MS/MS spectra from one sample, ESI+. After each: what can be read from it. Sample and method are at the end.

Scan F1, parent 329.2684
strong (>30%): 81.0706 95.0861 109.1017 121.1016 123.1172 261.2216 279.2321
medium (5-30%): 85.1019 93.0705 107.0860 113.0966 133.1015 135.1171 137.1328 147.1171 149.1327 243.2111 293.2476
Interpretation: A weak lead: FA 18:1;O2 methyl ester, C19H36O4, [M+H]+. Confidence 0.69. It comes off at 586 s.
Peak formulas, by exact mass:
  293.2476 C19H33O2+ (loss of 2 H2O)
  279.2321 C18H31O2+ (loss of CH6O2)
  261.2216 C18H29O+ (loss of CH8O3)
  243.2111 C18H27+ (loss of CH10O4)
  149.1327 C11H17+
  147.1171 C11H15+
  137.1328 C10H17+
  135.1171 C10H15+
  133.1015 C10H13+
  123.1172 C9H15+
  121.1016 C9H13+
  113.0966 C7H13O+
  109.1017 C8H13+
  107.0860 C8H11+
  95.0861 C7H11+
  93.0705 C7H9+
  85.1019 C6H13+
  81.0706 C6H9+

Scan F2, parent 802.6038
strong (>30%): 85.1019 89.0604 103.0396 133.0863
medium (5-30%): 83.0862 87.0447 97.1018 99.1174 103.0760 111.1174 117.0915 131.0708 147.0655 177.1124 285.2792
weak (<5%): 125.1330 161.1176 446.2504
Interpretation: By mass alone: 133.0863 C6H13O3+, 131.0708 C6H11O3+, 117.0915 C6H13O2+, 111.1174 C8H15+, 103.0760 C5H11O2+, 103.0396 C4H7O3+, 99.1174 C7H15+, 97.1018 C7H13+, 89.0604 C4H9O2+, 87.0447 C4H7O2+, 85.1019 C6H13+, 83.0862 C6H11+. Commonly read as 133.0863 (polyethylene glycol unit), 89.0604 (polyethylene glycol unit), though other structures fit. No formula scored well. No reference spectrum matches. It comes off at 635 s.

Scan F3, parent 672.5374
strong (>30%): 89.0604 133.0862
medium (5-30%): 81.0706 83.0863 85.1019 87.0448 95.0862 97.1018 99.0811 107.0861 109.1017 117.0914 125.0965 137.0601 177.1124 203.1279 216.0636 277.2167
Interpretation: By mass alone: 133.0862 C6H13O3+, 125.0965 C8H13O+, 117.0914 C6H13O2+, 109.1017 C8H13+, 107.0861 C8H11+, 99.0811 C6H11O+, 97.1018 C7H13+, 95.0862 C7H11+, 89.0604 C4H9O2+, 87.0448 C4H7O2+, 85.1019 C6H13+, 83.0863 C6H11+, 81.0706 C6H9+. Commonly read as 133.0862 (polyethylene glycol unit), 89.0604 (polyethylene glycol unit), though other structures fit. No formula scored well. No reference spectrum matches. It comes off at 615 s.

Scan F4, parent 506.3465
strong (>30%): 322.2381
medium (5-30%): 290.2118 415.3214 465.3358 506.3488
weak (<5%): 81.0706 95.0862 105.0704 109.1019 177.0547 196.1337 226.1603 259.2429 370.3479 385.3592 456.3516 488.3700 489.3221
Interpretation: Ranked ion formulas (unconfirmed): C29H48NO6+ 0.40. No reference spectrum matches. It comes off at 602 s.

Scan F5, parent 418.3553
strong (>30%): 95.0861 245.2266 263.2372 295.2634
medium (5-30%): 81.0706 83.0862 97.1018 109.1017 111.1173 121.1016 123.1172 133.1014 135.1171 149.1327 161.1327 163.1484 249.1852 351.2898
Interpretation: By mass alone: 163.1484 C12H19+, 161.1327 C12H17+, 149.1327 C11H17+, 135.1171 C10H15+, 133.1014 C10H13+, 123.1172 C9H15+, 121.1016 C9H13+, 111.1173 C8H15+, 109.1017 C8H13+, 97.1018 C7H13+, 95.0861 C7H11+, 83.0862 C6H11+, 81.0706 C6H9+. No formula scored well. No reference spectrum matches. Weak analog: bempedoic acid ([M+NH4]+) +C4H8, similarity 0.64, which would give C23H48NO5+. It comes off at 612 s.

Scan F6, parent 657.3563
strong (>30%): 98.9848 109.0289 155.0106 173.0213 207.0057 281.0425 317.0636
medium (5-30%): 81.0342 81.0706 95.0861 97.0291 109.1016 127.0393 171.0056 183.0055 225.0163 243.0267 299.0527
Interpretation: By mass alone: 127.0393 C6H7O3+, 109.1016 C8H13+, 109.0289 C6H5O2+, 97.0291 C5H5O2+, 95.0861 C7H11+, 81.0706 C6H9+, 81.0342 C5H5O+. No formula scored well. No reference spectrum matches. It comes off at 589 s.

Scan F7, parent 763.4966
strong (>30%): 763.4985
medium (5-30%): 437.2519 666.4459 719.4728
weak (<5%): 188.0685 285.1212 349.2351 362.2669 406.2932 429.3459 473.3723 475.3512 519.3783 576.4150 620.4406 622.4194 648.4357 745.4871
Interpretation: C42H68N4NaO7+; most likely C42H68N4O7 as [M+Na]+. No structure assigned. This ion alone may not settle the call. Confidence 0.85. It comes off at 618 s.
Peak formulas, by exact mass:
  763.4985 C42H68N4NaO7+ (precursor)
  745.4871 C42H66N4NaO6+ (loss of H2O)
  666.4459 C37H61N3NaO6+ (loss of C5H7NO)
  622.4194 C35H57N3NaO5+
  620.4406 C36H59N3NaO4+
  188.0685 C9H11NNaO2+

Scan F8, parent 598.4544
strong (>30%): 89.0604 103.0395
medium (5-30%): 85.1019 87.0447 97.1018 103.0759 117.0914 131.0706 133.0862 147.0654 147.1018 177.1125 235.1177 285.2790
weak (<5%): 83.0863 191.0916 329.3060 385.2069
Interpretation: [M+NH4]+ of C30H60O10; a weak lead is CCCCCCCCCCCCCCOCCOCCOCCOCCOCCOCCOCCOCC(=O)O or something close to it. Confidence 0.61. It comes off at 615 s.
Ranked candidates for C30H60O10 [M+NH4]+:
  CCCCCCCCCCCCCCOCCOCCOCCOCCOCCOCCOCCOCC(=O)O (0.61)
  other (0.39)
Peak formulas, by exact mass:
  285.2790 C18H37O2+
  235.1177 C10H19O6+
  191.0916 C8H15O5+
  177.1125 C8H17O4+
  147.1018 C7H15O3+
  147.0654 C6H11O4+
  133.0862 C6H13O3+
  131.0706 C6H11O3+
  117.0914 C6H13O2+
  103.0759 C5H11O2+
  103.0395 C4H7O3+
  97.1018 C7H13+
  89.0604 C4H9O2+
  87.0447 C4H7O2+
  85.1019 C6H13+
  83.0863 C6H11+

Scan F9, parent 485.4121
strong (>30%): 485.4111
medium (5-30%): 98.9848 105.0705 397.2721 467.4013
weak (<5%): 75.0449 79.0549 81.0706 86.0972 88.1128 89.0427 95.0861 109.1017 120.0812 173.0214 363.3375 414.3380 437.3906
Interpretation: Ion formula probably C31H53N2O2+. Confidence 0.69. It comes off at 601 s.
Peak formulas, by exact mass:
  485.4111 C31H53N2O2+ (precursor)
  467.4013 C31H51N2O+ (loss of H2O)
  437.3906 C30H49N2+ (loss of CH4O2)
  414.3380 C27H44NO2+ (loss of C4H9N)
  363.3375 C23H43N2O+
  120.0812 C8H10N+
  109.1017 C8H13+
  105.0705 C8H9+
  95.0861 C7H11+
  88.1128 C5H14N+
  86.0972 C5H12N+
  81.0706 C6H9+
  79.0549 C6H7+
  75.0449 C3H7O2+

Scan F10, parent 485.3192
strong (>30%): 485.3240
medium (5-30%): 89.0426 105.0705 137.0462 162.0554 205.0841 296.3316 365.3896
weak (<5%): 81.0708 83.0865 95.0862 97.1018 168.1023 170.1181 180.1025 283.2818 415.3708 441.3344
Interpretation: By mass alone: 170.1181 C9H16NO2+, 137.0462 C5H5N4O+, 105.0705 C8H9+, 97.1018 C7H13+, 95.0862 C7H11+, 83.0865 C6H11+, 81.0708 C6H9+. No formula scored well. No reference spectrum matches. It comes off at 632 s.

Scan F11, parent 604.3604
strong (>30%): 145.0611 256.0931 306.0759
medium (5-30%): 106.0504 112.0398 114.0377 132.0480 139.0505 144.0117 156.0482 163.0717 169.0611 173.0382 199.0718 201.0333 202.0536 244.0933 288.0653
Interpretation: By mass alone: 169.0611 C7H9N2O3+, 145.0611 C5H9N2O3+, 139.0505 C6H7N2O2+, 112.0398 C5H6NO2+, 106.0504 C3H8NO3+. No formula scored well. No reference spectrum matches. It comes off at 596 s.

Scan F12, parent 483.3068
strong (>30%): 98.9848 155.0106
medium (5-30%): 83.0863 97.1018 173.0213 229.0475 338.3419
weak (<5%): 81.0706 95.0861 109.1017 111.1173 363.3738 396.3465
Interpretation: A weak lead: LPG O-17:1, C23H47O8P, [M+H]+. Confidence 0.55. It comes off at 610 s.
Peak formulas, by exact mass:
  229.0475 C6H14O7P+
  173.0213 C3H10O6P+
  155.0106 C3H8O5P+
  98.9848 H4O4P+
  97.1018 C7H13+
  95.0861 C7H11+
  83.0863 C6H11+

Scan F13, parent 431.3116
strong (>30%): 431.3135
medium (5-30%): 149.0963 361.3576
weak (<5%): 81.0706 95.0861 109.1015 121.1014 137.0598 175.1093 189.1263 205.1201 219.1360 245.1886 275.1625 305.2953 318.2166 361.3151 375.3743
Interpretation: Ion formula probably C22H43N2O6+. This spectrum alone may not be enough to confirm it. Confidence 0.64. It comes off at 632 s.
Ranked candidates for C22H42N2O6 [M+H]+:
  N-3-hydroxy-13-methyl-hexadecanoyl glycyl-serine, CC(C)CCCCCCCCCCCC(O)CC(=O)NCC(=O)NC(CO)C(=O)O (0.11)
  other (0.89)
Peak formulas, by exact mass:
  431.3135 C22H43N2O6+ (precursor)
  305.2953 C20H37N2+
  149.0963 C10H13O+
  137.0598 C8H9O2+
  121.1014 C9H13+
  109.1015 C8H13+
  95.0861 C7H11+
  81.0706 C6H9+

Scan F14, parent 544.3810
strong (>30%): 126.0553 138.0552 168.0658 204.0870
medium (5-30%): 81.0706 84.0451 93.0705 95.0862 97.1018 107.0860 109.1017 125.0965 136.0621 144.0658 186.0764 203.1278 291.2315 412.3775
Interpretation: By mass alone: 144.0658 C6H10NO3+, 138.0552 C7H8NO2+, 136.0621 C5H6N5+, 126.0553 C6H8NO2+, 125.0965 C8H13O+, 109.1017 C8H13+, 107.0860 C8H11+, 97.1018 C7H13+, 95.0862 C7H11+, 93.0705 C7H9+, 84.0451 C4H6NO+, 81.0706 C6H9+. No formula scored well. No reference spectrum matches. It comes off at 591 s.

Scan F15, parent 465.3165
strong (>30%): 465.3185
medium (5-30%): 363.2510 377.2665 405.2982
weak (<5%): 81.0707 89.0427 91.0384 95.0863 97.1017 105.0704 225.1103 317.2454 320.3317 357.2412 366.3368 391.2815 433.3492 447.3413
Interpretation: By mass alone: 105.0704 C8H9+, 95.0863 C7H11+. No formula scored well. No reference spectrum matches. It comes off at 633 s.

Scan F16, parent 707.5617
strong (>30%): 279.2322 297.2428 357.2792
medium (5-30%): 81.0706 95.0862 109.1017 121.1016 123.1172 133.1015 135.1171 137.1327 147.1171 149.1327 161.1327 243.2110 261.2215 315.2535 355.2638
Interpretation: [M+H]+ of C46H74O5; a weak lead is CCC=CCC=CCC=CCC=CCCCCCCCCC(=O)OC1CCC2(C)C(CCC3C2CC(O)C2(C)C(C(C)CCC(=O)O)CCC32)C1 or something close to it. Confidence 0.50. It comes off at 609 s.
Ranked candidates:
  CCC=CCC=CCC=CCC=CCCCCCCCCC(=O)OC1CCC2(C)C(CCC3C2CC(O)C2(C)C(C(C)CCC(=O)O)CCC32)C1 as [M+H]+ (0.20)
  cholic acid-C22:3, CCC=CCC=CCC=CCCCCCCCCCCCC(=O)OC1CCC2(C)C(C1)CC(O)C1C2CC(O)C2(C)C(C(C)CCC(=O)O)CCC12 as [M+H-H2O]+ (0.11)
  other (0.69)
Peak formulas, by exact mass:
  357.2792 C24H37O2+
  355.2638 C24H35O2+
  315.2535 C18H35O4+
  297.2428 C18H33O3+
  279.2322 C18H31O2+
  261.2215 C18H29O+
  243.2110 C18H27+
  161.1327 C12H17+
  149.1327 C11H17+
  147.1171 C11H15+
  137.1327 C10H17+
  135.1171 C10H15+
  133.1015 C10H13+
  123.1172 C9H15+
  121.1016 C9H13+
  109.1017 C8H13+
  95.0862 C7H11+
  81.0706 C6H9+

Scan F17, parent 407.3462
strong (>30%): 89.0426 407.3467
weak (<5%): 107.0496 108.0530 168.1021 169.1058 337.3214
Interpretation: By mass alone: 107.0496 C7H7O+. Ranked ion formulas (unconfirmed): C25H47N2S+ 0.09. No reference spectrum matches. It comes off at 597 s.

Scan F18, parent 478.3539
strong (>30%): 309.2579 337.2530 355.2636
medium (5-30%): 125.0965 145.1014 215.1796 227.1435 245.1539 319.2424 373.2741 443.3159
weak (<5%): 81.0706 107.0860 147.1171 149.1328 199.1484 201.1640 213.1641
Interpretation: Ion formula C28H48NO5+; adduct and structure open. Some main peaks are unassigned, so the spectrum may be mixed. It comes off at 591 s.

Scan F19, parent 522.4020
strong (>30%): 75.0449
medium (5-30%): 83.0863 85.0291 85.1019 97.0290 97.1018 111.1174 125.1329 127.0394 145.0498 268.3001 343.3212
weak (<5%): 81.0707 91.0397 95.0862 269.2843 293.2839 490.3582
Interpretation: A weak lead: MGMG O-18:1, C27H52O8, [M+NH4]+. Confidence 0.69. It comes off at 613 s.
Peak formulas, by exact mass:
  343.3212 C21H43O3+
  268.3001 C18H38N+
  145.0498 C6H9O4+
  127.0394 C6H7O3+
  125.1329 C9H17+
  111.1174 C8H15+
  97.1018 C7H13+
  97.0290 C5H5O2+
  91.0397 C3H7O3+
  85.1019 C6H13+
  85.0291 C4H5O2+
  83.0863 C6H11+
  75.0449 C3H7O2+

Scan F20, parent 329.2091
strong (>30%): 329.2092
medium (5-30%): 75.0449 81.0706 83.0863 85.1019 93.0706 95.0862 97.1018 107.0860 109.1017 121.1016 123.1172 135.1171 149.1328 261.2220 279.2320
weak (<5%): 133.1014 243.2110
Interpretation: Ion formula probably C19H30NaO3+. Confidence 0.59. It comes off at 596 s.
Peak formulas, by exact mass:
  329.2092 C19H30NaO3+ (precursor)
  261.2220 C18H29O+ (loss of CHNaO2)
  243.2110 C18H27+ (loss of CH3NaO3)
  149.1328 C11H17+
  135.1171 C10H15+
  133.1014 C10H13+
  123.1172 C9H15+
  121.1016 C9H13+
  109.1017 C8H13+
  107.0860 C8H11+
  97.1018 C7H13+
  95.0862 C7H11+
  93.0706 C7H9+
  85.1019 C6H13+
  83.0863 C6H11+
  81.0706 C6H9+
  75.0449 C3H7O2+

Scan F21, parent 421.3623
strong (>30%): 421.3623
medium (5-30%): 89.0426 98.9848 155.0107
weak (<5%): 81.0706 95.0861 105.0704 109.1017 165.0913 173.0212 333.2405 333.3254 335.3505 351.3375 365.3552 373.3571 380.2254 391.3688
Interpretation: By mass alone: 105.0704 C8H9+, 95.0861 C7H11+, 81.0706 C6H9+. No formula scored well. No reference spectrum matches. It comes off at 603 s.

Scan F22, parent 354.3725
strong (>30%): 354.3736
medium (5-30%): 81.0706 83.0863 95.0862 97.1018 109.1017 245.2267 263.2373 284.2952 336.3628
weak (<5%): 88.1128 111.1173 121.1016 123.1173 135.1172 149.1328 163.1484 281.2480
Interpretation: Ion formula probably C23H48NO+. Confidence 0.55. It comes off at 604 s.
Peak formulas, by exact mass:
  354.3736 C23H48NO+ (precursor)
  336.3628 C23H46N+ (loss of H2O)
  284.2952 C18H38NO+ (loss of C5H10)
  163.1484 C12H19+
  149.1328 C11H17+
  135.1172 C10H15+
  123.1173 C9H15+
  121.1016 C9H13+
  111.1173 C8H15+
  109.1017 C8H13+
  97.1018 C7H13+
  95.0862 C7H11+
  88.1128 C5H14N+
  83.0863 C6H11+
  81.0706 C6H9+

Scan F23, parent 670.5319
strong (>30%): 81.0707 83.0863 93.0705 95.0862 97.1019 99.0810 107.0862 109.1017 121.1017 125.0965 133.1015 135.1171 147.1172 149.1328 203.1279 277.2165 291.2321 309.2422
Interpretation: By mass alone: 149.1328 C11H17+, 147.1172 C11H15+, 135.1171 C10H15+, 133.1015 C10H13+, 125.0965 C8H13O+, 121.1017 C9H13+, 109.1017 C8H13+, 107.0862 C8H11+, 99.0810 C6H11O+, 97.1019 C7H13+, 95.0862 C7H11+, 93.0705 C7H9+, 83.0863 C6H11+, 81.0707 C6H9+. No formula scored well. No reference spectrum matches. It comes off at 628 s.

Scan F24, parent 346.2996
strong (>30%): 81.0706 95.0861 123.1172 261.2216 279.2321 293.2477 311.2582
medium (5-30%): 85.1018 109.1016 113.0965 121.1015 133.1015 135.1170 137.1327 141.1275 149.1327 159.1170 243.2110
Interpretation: By mass alone: 137.1327 C10H17+, 135.1170 C10H15+, 133.1015 C10H13+, 123.1172 C9H15+, 121.1015 C9H13+, 113.0965 C7H13O+, 109.1016 C8H13+, 95.0861 C7H11+, 85.1018 C6H13+, 81.0706 C6H9+. No formula scored well. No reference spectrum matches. It comes off at 585 s.

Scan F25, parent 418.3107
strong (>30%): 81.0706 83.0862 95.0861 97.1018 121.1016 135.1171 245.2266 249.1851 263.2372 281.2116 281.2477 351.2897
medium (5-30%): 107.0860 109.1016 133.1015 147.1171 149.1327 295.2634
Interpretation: By mass alone: 149.1327 C11H17+, 147.1171 C11H15+, 135.1171 C10H15+, 133.1015 C10H13+, 121.1016 C9H13+, 109.1016 C8H13+, 107.0860 C8H11+, 97.1018 C7H13+, 95.0861 C7H11+, 83.0862 C6H11+, 81.0706 C6H9+. No formula scored well. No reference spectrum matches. It comes off at 611 s.

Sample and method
Species: Mus musculus
MS platform: Q Exactive
Study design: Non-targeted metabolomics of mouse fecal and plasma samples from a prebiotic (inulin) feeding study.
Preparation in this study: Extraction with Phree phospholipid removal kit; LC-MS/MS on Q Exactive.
Material: feces
Treatment: inulin prebiotic
Extract: Phree phospholipid removal kit
Dataset: Plasma and Fecal Samples
